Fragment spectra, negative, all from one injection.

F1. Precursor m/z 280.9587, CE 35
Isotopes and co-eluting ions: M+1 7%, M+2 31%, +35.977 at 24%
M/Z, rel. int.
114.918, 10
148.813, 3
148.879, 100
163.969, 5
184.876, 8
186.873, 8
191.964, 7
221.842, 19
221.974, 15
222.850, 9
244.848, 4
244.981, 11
Likely inorganic or metal-containing ion. Elutes at 3.2 min.

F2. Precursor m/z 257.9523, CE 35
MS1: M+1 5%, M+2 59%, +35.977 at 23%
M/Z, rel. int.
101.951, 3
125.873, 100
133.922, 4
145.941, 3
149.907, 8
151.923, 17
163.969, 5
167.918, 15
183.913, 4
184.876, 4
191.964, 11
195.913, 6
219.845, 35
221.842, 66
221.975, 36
Likely inorganic or metal-containing ion. Elutes at 3.2 min.

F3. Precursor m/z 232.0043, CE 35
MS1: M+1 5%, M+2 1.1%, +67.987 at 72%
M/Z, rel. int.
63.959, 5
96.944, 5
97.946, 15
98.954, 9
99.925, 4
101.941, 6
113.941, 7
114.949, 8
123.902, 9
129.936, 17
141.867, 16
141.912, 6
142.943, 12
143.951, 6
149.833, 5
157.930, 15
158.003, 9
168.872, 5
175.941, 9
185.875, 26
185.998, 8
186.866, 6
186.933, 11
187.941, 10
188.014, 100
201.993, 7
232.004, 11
Likely inorganic or metal-containing ion. Elutes at 3.2 min.

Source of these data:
Source: Homo sapiens
Mass spectrometer: Thermo Fusion Tribrid Orbitrap
Study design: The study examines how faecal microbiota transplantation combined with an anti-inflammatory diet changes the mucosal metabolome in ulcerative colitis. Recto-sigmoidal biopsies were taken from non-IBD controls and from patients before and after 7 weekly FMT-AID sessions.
Treatment: after FMT-AID
Material: colon biopsy
Clinical group: ulcerative colitis
This injection: factor: Post-FMT; sample source: Biopsy
Title: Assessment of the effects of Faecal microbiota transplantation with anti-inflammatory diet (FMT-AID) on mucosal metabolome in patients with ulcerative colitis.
